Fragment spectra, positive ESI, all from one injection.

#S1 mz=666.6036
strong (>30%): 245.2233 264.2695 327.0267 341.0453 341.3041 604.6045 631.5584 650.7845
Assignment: Best ion formula, uncertain: C41H80NO5+.

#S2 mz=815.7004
strong (>30%): 184.0729 [C5H15NO4P+]
medium (5-30%): 276.1600 [C16H22NO3+] 461.4643 524.7891
Assignment: Likely formula C47H95N2O6P ([M+H]+, ion C47H96N2O6P+). Class: Sphingolipids.

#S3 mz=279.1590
strong (>30%): 149.0229 [C8H5O3+ (C8H18O lost)]
medium (5-30%): 57.0701 [C4H9+]
Assignment: Tentatively Dibutyl phthalate, CCCCOC(=O)c1ccccc1C(=O)OCCCC or a related isomer (C16H22O4, [M+H]+). Class: Benzene and substituted derivatives.
Candidates for C16H22O4 [M+H]+, with the chance of each: Dibutyl phthalate, CCCCOC(=O)c1ccccc1C(=O)OCCCC: 55%; Diisobutyl phthalate, CC(C)COC(=O)c1ccccc1C(=O)OCC(C)C: 11%; none of these: 34%

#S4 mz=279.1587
strong (>30%): 149.0229 [C8H5O3+ (C8H18O lost)]
medium (5-30%): 57.0700 [C4H9+]
Assignment: Tentatively Dibutyl phthalate, CCCCOC(=O)c1ccccc1C(=O)OCCCC or a related isomer (C16H22O4, [M+H]+). Class: Benzene and substituted derivatives.
Candidates for C16H22O4 [M+H]+, with the chance of each: Dibutyl phthalate, CCCCOC(=O)c1ccccc1C(=O)OCCCC: 52%; Diisobutyl phthalate, CC(C)COC(=O)c1ccccc1C(=O)OCC(C)C: 15%; none of these: 33%

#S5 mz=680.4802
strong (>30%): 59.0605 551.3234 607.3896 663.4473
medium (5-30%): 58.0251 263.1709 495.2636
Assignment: Best ion formula, uncertain: C42H67NO4P+. The call may need more than this one scan.

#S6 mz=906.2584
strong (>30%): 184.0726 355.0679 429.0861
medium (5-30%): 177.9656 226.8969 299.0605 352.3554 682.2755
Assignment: Likely siloxane background ion.

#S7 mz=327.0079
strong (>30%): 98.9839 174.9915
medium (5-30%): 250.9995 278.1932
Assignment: Best ion formula, uncertain: C9H19Cl3O4P+.
Candidates for C9H18Cl3O4P [M+H]+, with the chance of each: Tris(2-chloropropyl) phosphate, CC(Cl)COP(=O)(OCC(C)Cl)OCC(C)Cl: 39%; Tris(1-chloro-2-propyl)phosphate, CC(CCl)OP(=O)(OC(C)CCl)OC(C)CCl: 17%; bis(1-chloropropan-2-yl) 2-chloropropyl phosphate, CC(Cl)COP(=O)(OC(C)CCl)OC(C)CCl: 6%; 1-chloropropan-2-yl bis(2-chloropropyl) phosphate, CC(Cl)COP(=O)(OCC(C)Cl)OC(C)CCl: 4%; Tris(3-chloropropyl) phosphate, O=P(OCCCCl)(OCCCCl)OCCCCl: 4%; none of these: 30%

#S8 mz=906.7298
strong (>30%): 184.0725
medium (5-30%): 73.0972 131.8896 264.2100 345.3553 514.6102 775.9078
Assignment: Probably PC O-46:5, C54H100NO7P, as [M+H]+.

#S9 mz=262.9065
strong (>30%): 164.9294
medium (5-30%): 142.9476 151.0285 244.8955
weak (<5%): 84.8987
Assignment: Likely inorganic or metal-containing ion.

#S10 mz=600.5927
strong (>30%): 313.2720 [C19H37O3+] 404.8446 565.5526 [C37H73O3+ (H2O + NH3 lost)]
medium (5-30%): 59.0398 71.0854 [C5H11+] 196.2383 245.0589 290.1369 451.2120
Assignment: Likely formula C37H74O4 ([M+NH4]+, ion C37H78NO4+). Class: Glycerolipids.

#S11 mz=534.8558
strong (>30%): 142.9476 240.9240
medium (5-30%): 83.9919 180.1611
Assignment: Likely inorganic or metal-containing ion.

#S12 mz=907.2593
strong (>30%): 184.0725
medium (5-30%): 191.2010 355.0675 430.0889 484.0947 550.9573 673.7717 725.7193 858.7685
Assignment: Likely siloxane background ion. This scan alone may not settle the call.

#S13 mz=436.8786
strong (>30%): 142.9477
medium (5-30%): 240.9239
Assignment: Likely salt cluster ion: C4H11O12P2Na2K2+.

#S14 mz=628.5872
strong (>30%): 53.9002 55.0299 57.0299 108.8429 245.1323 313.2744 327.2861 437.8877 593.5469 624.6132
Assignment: Ion formula C38H78NO5+; adduct and structure open.

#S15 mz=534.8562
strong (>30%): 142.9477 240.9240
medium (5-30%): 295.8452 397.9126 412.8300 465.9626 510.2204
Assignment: Likely salt cluster ion: C4H4O12F6P2Na5+.

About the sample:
Organism: Homo sapiens
Acquired on: Thermo Q Exactive Orbitrap
Study design: Lipidomics of CWR22res prostate cancer cells comparing empty-vector control with THEM6 overexpression. Part of a study of how THEM6 shapes lipid remodelling, especially ether lipids, in castration-resistant prostate cancer. Each line was run in three biological replicates with three injection sets.
Extract: butanol-methanol 1:1
Strain: CWR22res
Genotype: empty vector control
Material: prostate cancer cells
Run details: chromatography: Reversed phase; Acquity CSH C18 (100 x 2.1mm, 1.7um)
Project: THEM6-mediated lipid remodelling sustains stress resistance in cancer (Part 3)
